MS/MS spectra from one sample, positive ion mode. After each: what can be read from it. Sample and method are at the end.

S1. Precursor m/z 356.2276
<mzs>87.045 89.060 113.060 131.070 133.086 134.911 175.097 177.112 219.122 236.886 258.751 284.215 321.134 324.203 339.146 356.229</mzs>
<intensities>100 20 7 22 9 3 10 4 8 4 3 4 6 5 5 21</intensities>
<ann>"C4H7O2+" "C4H9O2+" "C6H9O2+" "C6H11O3+" "C6H13O3+" "" "C8H15O4+" "" "" "" "" "" "" "C14H30NO7+" "" "C15H34NO8+ precursor"</ann>
Identity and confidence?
Likely formula C15H30O8 ([M+NH4]+, ion C15H34NO8+). (p = 0.79). Elutes at 264 s.

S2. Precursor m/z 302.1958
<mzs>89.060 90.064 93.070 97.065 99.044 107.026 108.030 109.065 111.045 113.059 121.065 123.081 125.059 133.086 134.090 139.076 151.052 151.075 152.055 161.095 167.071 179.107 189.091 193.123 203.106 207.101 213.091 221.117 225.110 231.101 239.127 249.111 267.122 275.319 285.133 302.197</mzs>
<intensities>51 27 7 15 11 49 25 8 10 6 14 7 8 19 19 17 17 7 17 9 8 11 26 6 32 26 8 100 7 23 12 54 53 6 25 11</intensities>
<ann>"C4H9O2+" "" "C7H9+" "C6H9O+" "C5H7O2+" "" "" "C7H9O+" "C6H7O2+" "C6H9O2+" "C8H9O+" "C8H11O+" "C7H9O2+" "C6H13O3+" "" "C8H11O2+" "" "C9H11O2+" "C4H10NO5+" "" "" "" "C12H13O2+" "C12H17O2+" "C13H15O2+" "" "" "C13H17O3+" "" "" "" "" "" "" "" "C15H28NO5+ precursor"</ann>
Annotation?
Tentative composition C15H28NO5+. This spectrum alone may not be enough to confirm it. (p = 0.54). Elutes at 267 s.

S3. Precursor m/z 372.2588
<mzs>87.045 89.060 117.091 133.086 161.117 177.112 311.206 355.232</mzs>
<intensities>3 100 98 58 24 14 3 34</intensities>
<ann>"" "C4H9O2+" "C6H13O2+" "C6H13O3+" "C8H17O3+" "C8H17O4+" "" ""</ann>
Which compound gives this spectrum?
Likely CCOCCOCCOCCOCCOCCOCCOCCO (C16H34O8, [M+NH4]+). (p = 0.71). Elutes at 268 s.
Possible structures for C16H34O8 [M+NH4]+ (probability): 71% CCOCCOCCOCCOCCOCCOCCOCCO | 29% other

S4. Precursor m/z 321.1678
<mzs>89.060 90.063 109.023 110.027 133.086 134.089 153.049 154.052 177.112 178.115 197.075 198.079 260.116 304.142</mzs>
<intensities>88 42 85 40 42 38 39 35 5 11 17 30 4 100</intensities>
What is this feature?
Neutral losses: NH3 to 304.142. Small ions: 133.086 C6H13O3+, 89.060 C4H9O2+. Elutes at 269 s.

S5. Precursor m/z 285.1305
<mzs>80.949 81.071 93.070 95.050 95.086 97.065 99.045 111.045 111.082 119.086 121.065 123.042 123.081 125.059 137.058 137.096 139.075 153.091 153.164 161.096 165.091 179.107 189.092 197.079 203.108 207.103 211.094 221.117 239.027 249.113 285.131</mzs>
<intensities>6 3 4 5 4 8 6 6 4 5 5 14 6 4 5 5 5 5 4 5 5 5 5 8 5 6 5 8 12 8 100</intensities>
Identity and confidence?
Small ions: 161.096 C11H13O+, 123.081 C8H11O+, 121.065 C8H9O+, 119.086 C9H11+, 99.045 C5H7O2+, 97.065 C6H9O+, 95.086 C7H11+, 95.050 C6H7O+, 93.070 C7H9+. Elutes at 270 s.

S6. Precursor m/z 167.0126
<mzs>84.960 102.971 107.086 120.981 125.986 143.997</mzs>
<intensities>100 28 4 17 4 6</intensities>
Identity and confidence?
Likely inorganic or metal-containing ion. (p = 0.80). Elutes at 270 s.

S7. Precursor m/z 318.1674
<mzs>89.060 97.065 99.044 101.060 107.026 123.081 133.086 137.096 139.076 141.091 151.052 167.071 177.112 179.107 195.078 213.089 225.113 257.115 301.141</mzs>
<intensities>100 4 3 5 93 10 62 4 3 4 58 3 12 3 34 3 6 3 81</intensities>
<ann>"C4H9O2+" "" "" "C5H9O2+" "C4H8ClO+" "C8H11O+" "C6H13O3+" "C9H13O+" "" "" "C6H12ClO2+" "" "" "" "" "" "" "" ""</ann>
Which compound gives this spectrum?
[M+NH4]+ of C12H25ClO6; best candidate, uncertain: OCCOCCOCCOCCOCCOCCCl. Class: Organooxygen compounds. (p = 0.53). Elutes at 272 s.
Possible structures for C12H25ClO6 [M+NH4]+ (probability): 53% OCCOCCOCCOCCOCCOCCCl | 47% other

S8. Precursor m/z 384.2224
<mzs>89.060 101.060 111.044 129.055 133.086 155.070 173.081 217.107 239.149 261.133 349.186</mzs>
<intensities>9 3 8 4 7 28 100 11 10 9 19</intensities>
<ann>"C4H9O2+" "" "C6H7O2+" "" "C6H13O3+" "C8H11O3+" "C8H13O4+" "" "C10H23O6+" "" "C16H29O8+"</ann>
What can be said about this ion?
[M+NH4]+ of C16H30O9; best candidate, uncertain: O=C(O)CCCCC(=O)OCCOCCOCCOCCOCCO. (p = 0.52). Elutes at 273 s.
Possible structures for C16H30O9 [M+NH4]+ (probability): 52% O=C(O)CCCCC(=O)OCCOCCOCCOCCOCCO | 48% other

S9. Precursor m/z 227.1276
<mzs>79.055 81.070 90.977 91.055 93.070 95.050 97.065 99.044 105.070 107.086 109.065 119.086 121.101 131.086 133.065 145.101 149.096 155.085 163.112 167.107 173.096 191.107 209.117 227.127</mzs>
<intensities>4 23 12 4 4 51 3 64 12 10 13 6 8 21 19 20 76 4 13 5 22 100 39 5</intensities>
<ann>"C6H7+" "C6H9+" "" "" "C7H9+" "C6H7O+" "" "C5H7O2+" "C8H9+" "C8H11+" "C7H9O+" "C9H11+" "" "C10H11+" "C9H9O+" "C11H13+" "C10H13O+" "" "C11H15O+" "C10H15O2+" "C12H13O+" "C12H15O2+" "C12H17O3+" "C12H19O4+ precursor"</ann>
What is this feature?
Likely formula C12H18O4 ([M+H]+, ion C12H19O4+). (p = 0.90). Elutes at 276 s.

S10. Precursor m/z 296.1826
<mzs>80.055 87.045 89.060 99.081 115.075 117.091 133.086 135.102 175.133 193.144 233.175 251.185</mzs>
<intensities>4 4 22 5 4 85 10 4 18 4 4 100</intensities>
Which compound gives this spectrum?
Small ions: 133.086 C6H13O3+, 117.091 C6H13O2+, 89.060 C4H9O2+. Elutes at 277 s.

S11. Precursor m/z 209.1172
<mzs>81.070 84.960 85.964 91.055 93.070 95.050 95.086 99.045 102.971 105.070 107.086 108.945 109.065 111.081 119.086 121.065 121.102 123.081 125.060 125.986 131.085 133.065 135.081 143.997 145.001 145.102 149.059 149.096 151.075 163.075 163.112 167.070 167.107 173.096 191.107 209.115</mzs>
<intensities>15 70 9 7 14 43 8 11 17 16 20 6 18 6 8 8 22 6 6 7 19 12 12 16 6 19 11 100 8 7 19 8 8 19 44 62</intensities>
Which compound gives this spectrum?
Neutral losses: H2O to 191.107, 2 H2O to 173.096, CH2O2 to 163.112, C2H4O2 to 149.096. Small ions: 163.112 C11H15O+, 149.096 C10H13O+, 145.102 C11H13+, 135.081 C9H11O+, 131.085 C10H11+, 125.060 C7H9O2+, 121.065 C8H9O+, 119.086 C9H11+, 111.081 C7H11O+, 109.065 C7H9O+, 107.086 C8H11+, 105.070 C8H9+, 99.045 C5H7O2+, 95.086 C7H11+, 95.050 C6H7O+, 93.070 C7H9+, 91.055 C7H7+, 81.070 C6H9+. Elutes at 277 s.

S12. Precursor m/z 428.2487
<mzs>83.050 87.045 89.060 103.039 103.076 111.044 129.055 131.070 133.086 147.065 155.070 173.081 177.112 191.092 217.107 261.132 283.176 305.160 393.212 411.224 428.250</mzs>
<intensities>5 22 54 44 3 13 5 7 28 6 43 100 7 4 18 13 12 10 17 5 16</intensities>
<ann>"C5H7O+" "C4H7O2+" "C4H9O2+" "C4H7O3+" "" "C6H7O2+" "C6H9O3+" "C6H11O3+" "C6H13O3+" "C6H11O4+" "C8H11O3+" "C8H13O4+" "C8H17O4+" "C8H15O5+" "C10H17O5+" "" "C12H27O7+" "" "" "C18H35O10+" "C18H38NO10+ precursor"</ann>
Best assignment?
Tentatively O=C(O)CCCCC(=O)OCCOCCOCCOCCOCCOCCO or a related isomer (C18H34O10, [M+NH4]+). (p = 0.51). Elutes at 280 s.
Possible structures for C18H34O10 [M+NH4]+ (probability): 38% O=C(O)CCCCC(=O)OCCOCCOCCOCCOCCOCCO | 62% other

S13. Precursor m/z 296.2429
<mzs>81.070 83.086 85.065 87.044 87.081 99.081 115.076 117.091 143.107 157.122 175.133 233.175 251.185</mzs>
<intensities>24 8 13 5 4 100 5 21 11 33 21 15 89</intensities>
<ann>"C6H9+" "C6H11+" "C5H9O+" "C4H7O2+" "C5H11O+" "C6H11O+" "C6H11O2+" "C6H13O2+" "C8H15O2+" "C9H17O2+" "" "C12H25O4+" "C12H27O5+"</ann>
Which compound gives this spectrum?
Tentative composition C14H34NO5+. (p = 0.51). Elutes at 281 s.

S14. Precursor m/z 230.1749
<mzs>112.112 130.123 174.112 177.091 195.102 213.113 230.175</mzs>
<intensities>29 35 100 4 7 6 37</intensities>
<ann>"C7H14N+" "C7H16NO+" "C8H16NO3+" "" "" "" "C12H24NO3+ precursor"</ann>
Identity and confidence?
Likely Icaridin, CCC(C)OC(=O)N1CCCCC1CCO (C12H23NO3, [M+H]+). Class: Piperidines. (p = 0.81). Elutes at 282 s.
Possible structures for C12H23NO3 [M+H]+ (probability): 81% Icaridin, CCC(C)OC(=O)N1CCCCC1CCO | 19% other

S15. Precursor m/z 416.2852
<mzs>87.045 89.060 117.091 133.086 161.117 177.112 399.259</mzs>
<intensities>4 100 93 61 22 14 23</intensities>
<ann>"C4H7O2+" "C4H9O2+" "C6H13O2+" "C6H13O3+" "C8H17O3+" "C8H17O4+" "C18H39O9+"</ann>
Best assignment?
Likely 3,6,9,12,15,18,21,24-octaoxahexacosan-1-ol, CCOCCOCCOCCOCCOCCOCCOCCOCCO (C18H38O9, [M+NH4]+). (p = 0.72). Elutes at 284 s.
Possible structures for C18H38O9 [M+NH4]+ (probability): 72% 3,6,9,12,15,18,21,24-octaoxahexacosan-1-ol, CCOCCOCCOCCOCCOCCOCCOCCOCCO | 28% other

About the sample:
Mass spectrometer: Q Exactive
Sample: run type: blank
Data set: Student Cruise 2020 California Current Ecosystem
